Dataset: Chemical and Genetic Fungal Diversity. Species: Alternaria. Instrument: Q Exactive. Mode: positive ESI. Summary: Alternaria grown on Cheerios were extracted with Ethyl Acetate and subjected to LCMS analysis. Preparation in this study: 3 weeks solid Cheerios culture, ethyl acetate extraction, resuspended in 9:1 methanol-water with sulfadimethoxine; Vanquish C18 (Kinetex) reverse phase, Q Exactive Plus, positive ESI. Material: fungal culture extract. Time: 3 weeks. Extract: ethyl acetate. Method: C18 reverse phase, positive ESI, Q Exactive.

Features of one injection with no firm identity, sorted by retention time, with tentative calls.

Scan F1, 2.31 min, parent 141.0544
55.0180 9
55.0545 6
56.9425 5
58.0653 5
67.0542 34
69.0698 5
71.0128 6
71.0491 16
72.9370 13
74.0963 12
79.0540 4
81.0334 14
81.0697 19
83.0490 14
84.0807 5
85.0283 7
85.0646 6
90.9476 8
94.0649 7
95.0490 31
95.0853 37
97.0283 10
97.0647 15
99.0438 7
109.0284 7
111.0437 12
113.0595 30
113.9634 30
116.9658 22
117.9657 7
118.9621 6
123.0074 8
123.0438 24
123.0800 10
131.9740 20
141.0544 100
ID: Neutral losses: H2O to 123.0438, CO to 113.0595, CH2O2 to 95.0490, C2H2O3 to 67.0542. Low-mass fragments fit 123.0438 C7H7O2+, 113.0595 C6H9O2+, 111.0437 C6H7O2+, 109.0284 C6H5O2+, 99.0438 C5H7O2+, 97.0647 C6H9O+, 97.0283 C5H5O2+, 95.0490 C6H7O+, 85.0646 C5H9O+, 85.0283 C4H5O2+, 83.0490 C5H7O+, 81.0697 C6H9+, 81.0334 C5H5O+, 79.0540 C6H7+, 74.0963 C4H12N+, 71.0491 C4H7O+, 71.0128 C3H3O2+, 69.0698 C5H9+, 67.0542 C5H7+, 55.0545 C4H7+, 55.0180 C3H3O+. Formula: undetermined. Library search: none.

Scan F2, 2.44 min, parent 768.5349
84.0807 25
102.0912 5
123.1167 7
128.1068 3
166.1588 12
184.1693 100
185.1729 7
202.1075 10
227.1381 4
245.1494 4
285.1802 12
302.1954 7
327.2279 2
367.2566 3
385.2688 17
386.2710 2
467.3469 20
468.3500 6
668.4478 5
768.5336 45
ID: Low-mass fragments fit 166.1588 C11H20N+, 123.1167 C9H15+, 102.0912 C5H12NO+, 84.0807 C5H10N+. Often a marker: 84.0807 (lysine or pipecolate immonium); isomers are possible. Formula: undetermined. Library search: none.

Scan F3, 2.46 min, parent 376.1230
81.0334 96 C5H5O+
82.0366 2
85.0284 4
87.0439 5 C4H7O2+
95.0128 3
109.0283 15 C6H5O2+
127.0388 26 C6H7O3+
137.0233 8 C7H5O3+
141.0544 62 C7H9O3+
151.0725 2
155.0336 36 C7H7O4+
161.0536 10
169.0495 9 C8H9O4+
187.0598 10 C8H11O5+
215.0556 4 C9H11O6+
247.1435 20
285.0705 6
315.0802 20
316.0814 8
317.1492 6
332.1472 6
333.1803 43
335.0729 100
336.0760 10
345.0956 2
345.1436 25
376.1264 4 C15H22NO10+ precursor
ID: Likely formula C15H18O10 ([M+NH4]+, ion C15H22NO10+). (p = 0.71)

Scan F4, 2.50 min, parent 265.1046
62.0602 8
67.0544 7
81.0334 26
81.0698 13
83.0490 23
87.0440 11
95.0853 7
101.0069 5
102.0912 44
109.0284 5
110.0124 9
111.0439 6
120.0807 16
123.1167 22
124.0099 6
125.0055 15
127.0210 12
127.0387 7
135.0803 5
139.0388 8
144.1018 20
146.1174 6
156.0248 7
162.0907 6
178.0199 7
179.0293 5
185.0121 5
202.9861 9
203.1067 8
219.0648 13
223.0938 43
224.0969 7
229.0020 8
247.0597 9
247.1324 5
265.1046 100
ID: Neutral losses: C2H2O to 223.0938. Low-mass fragments fit 146.1174 C7H16NO2+, 144.1018 C7H14NO2+, 139.0388 C7H7O3+, 135.0803 C9H11O+, 127.0387 C6H7O3+, 123.1167 C9H15+, 120.0807 C8H10N+, 111.0439 C6H7O2+, 109.0284 C6H5O2+, 102.0912 C5H12NO+, 95.0853 C7H11+, 87.0440 C4H7O2+, 83.0490 C5H7O+, 81.0698 C6H9+, 81.0334 C5H5O+, 67.0544 C5H7+, 62.0602 C2H8NO+. Often a marker: 120.0807 (phenylalanine immonium); isomers are possible. Formula: undetermined. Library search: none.

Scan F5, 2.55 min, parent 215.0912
57.0701 5 C4H9+
67.0543 4 C5H7+
79.0541 5 C6H7+
85.0647 5 C5H9O+
86.0963 4
93.0697 11 C7H9+
95.0490 5 C6H7O+
95.0854 7 C7H11+
109.0283 7 C6H5O2+
109.1011 14 C8H13+
111.0803 5 C7H11O+
119.0854 15 C9H11+
123.0804 4 C8H11O+
137.0233 5 C7H5O3+
137.0597 11 C8H9O2+
137.0959 26 C9H13O+
139.0729 4
147.0803 9
151.0748 9 C9H11O2+
153.0907 7 C9H13O2+
155.0339 27 C7H7O4+
155.0700 100 C8H11O3+
155.1063 32
156.0737 4
165.0908 16
167.1064 5
171.1017 4 C9H15O3+
172.0965 47
173.0999 8
179.0702 8 C10H11O3+
179.1065 12
183.1013 9
185.1171 8
197.0806 17 C10H13O4+
197.1169 13
215.0913 39 C10H15O5+ precursor
ID: Likely formula C10H14O5 ([M+H]+, ion C10H15O5+). (p = 0.88)

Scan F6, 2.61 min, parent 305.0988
69.0335 2
85.0283 6 C4H5O2+
90.0548 2
109.0282 1
113.0595 40 C6H9O2+
114.0629 4
139.0724 3 C6H12NaO2+
151.0724 3 C7H12NaO2+
175.0728 3 C9H12NaO2+
200.0565 2
201.0879 2 C11H14NaO2+
202.0952 1
203.1035 1
229.0828 9 C12H14NaO3+
231.0984 4 C12H16NaO3+
233.0781 1
245.1281 2
257.0775 3 C13H14NaO4+
265.1046 1
273.1230 13
275.0882 9 C13H16NaO5+
305.0987 100 C14H18NaO6+ precursor
ID: Best ion formula, uncertain: C14H18NaO6+. Another ion of the same compound would help confirm this. (p = 0.85)

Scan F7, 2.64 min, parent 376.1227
69.0334 3
81.0334 100 C5H5O+
82.0366 3
85.0282 2
95.0127 2
99.0438 3
109.0282 18 C6H5O2+
127.0387 27 C6H7O3+
137.0231 11 C7H5O3+
141.0544 92 C7H9O3+
142.0575 5
151.0723 5
155.0335 48 C7H7O4+
156.0367 3
169.0490 13 C8H9O4+
173.0441 6 C7H9O5+
187.0594 6 C8H11O5+
194.0803 2
215.0544 3
222.0757 2
226.1066 2
243.0871 25
263.0543 2
273.1595 2
315.0787 3
317.1483 10
333.1778 4
334.0615 6
335.0714 29
336.0733 3
341.0878 2
345.1436 56
376.1203 5 C15H22NO10+ precursor
ID: Likely formula C15H18O10 ([M+NH4]+, ion C15H22NO10+). (p = 0.82)

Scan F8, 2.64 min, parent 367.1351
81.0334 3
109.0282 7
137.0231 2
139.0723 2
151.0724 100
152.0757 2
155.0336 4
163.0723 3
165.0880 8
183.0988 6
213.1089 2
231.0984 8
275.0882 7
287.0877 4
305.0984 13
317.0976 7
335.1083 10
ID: Neutral losses: CH4O to 335.1083. Low-mass fragments fit 109.0282 C6H5O2+. Formula: undetermined. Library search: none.

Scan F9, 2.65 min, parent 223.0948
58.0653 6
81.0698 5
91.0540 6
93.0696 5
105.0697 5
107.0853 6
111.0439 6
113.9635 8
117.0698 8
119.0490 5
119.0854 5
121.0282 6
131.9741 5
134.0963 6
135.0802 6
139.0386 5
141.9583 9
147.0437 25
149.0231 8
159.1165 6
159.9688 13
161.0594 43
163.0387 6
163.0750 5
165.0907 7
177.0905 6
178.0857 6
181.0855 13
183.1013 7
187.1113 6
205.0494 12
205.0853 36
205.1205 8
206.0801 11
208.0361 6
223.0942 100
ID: Neutral losses: H2O to 205.0853, C2H2O to 181.0855, CH2O2 to 177.0905, C5H8O4 to 91.0540. Low-mass fragments fit 139.0386 C7H7O3+, 135.0802 C9H11O+, 119.0854 C9H11+, 117.0698 C9H9+, 111.0439 C6H7O2+, 107.0853 C8H11+, 105.0697 C8H9+, 93.0696 C7H9+, 91.0540 C7H7+, 81.0698 C6H9+, 58.0653 C3H8N+. Formula: undetermined. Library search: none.

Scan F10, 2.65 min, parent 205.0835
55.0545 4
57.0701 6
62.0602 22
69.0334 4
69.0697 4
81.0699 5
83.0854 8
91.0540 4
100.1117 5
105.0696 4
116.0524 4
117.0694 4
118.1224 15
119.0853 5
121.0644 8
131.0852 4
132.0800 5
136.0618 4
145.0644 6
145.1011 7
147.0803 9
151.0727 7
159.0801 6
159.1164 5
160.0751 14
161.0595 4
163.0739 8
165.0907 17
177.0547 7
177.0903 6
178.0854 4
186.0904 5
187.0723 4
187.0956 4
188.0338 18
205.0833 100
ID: Best ion formula, uncertain: C10H14NaO3+.

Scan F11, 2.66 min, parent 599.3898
81.0698 6 C6H9+
84.0806 31 C5H10N+
85.0647 2
102.0912 20 C5H12NO+
115.0387 4 C5H7O3+
123.1166 24 C9H15+
159.0648 10 C7H11O4+
162.0755 2
166.1587 9 C11H20N+
184.1693 64 C11H22NO+
185.1724 3
202.1069 11 C9H16NO4+
216.1227 71 C10H18NO4+
217.1263 4
227.1389 5 C11H19N2O3+
242.1381 5 C12H20NO4+
245.1495 5 C11H21N2O4+
285.1801 11 C14H25N2O4+
298.2006 41 C16H28NO4+
299.2043 4
302.1953 7 C15H28NO5+
324.2160 2
385.2696 10 C20H37N2O5+
459.2682 2
499.3001 11 C25H43N2O8+
599.3887 100 C31H55N2O9+ precursor
ID: Best ion formula, uncertain: C31H55N2O9+. (p = 0.67)

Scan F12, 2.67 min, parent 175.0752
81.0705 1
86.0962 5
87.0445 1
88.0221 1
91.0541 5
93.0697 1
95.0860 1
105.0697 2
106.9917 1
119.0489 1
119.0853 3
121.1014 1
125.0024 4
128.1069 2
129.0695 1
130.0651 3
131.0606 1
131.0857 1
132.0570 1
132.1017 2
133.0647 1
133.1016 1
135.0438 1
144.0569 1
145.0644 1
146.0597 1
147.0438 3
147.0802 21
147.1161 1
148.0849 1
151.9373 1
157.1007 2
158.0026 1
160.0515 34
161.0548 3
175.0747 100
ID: Neutral losses: CO to 147.0802. Low-mass fragments fit 130.0651 C9H8N+, 128.1069 C7H14NO+, 119.0853 C9H11+, 105.0697 C8H9+, 91.0541 C7H7+, 86.0962 C5H12N+. Formula: undetermined. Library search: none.

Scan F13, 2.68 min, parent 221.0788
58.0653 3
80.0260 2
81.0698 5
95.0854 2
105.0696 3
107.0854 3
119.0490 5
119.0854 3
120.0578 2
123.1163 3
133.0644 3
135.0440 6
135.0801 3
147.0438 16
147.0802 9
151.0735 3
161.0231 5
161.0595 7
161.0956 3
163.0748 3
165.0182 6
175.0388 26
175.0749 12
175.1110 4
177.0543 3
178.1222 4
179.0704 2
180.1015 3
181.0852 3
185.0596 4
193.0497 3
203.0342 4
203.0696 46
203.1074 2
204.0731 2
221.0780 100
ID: Best ion formula, uncertain: C10H14NaO4+. This scan alone may not settle the call.

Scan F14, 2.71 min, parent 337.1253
85.0283 5 C4H5O2+
109.0284 5 C6H5O2+
136.0617 10
137.0232 3
139.0725 19 C6H12NaO2+
151.0725 15 C7H12NaO2+
152.0772 5
153.0883 6 C7H14NaO2+
169.0493 5 C8H9O4+
175.0726 2
229.0829 7 C12H14NaO3+
231.0987 4
257.0777 3
275.0883 8 C13H16NaO5+
305.0987 100 C14H18NaO6+
306.1017 11
320.1710 2
337.1247 4 C15H22NaO7+ precursor
ID: Best ion formula, uncertain: C15H22NaO7+. (p = 0.62)

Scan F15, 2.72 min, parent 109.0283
53.0389 29 C4H5+
54.0422 1
67.0543 11
77.9985 1
79.0541 1
80.0494 2
81.0334 38 C5H5O+
81.0698 4
82.0366 1
87.0039 9
96.0091 1
109.0283 100 C6H5O2+ precursor
ID: [M+H-H2O]+ of C6H6O3; a weak lead is 5-Hydroxymethyl-2-furancarboxaldehyde, O=Cc1ccc(CO)o1 or something close to it. (p = 0.55).
Ranked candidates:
  5-Hydroxymethyl-2-furancarboxaldehyde, O=Cc1ccc(CO)o1 as [M+H-H2O]+ 27%
  1,4-benzoquinone, O=C1C=CC(=O)C=C1 as [M+H]+ 4%
  not listed 69%

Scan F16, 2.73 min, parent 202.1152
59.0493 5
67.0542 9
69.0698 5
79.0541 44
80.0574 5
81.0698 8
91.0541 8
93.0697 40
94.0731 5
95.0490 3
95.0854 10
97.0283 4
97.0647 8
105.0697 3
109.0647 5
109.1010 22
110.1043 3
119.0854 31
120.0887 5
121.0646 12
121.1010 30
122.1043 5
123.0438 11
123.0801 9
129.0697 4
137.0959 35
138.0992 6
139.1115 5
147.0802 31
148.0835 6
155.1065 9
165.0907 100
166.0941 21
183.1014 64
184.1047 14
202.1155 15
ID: Likely formula C10H16O4 ([M+H]+, ion C10H17O4+). What was isolated is the M+1 isotope of that ion. (p = 0.86)
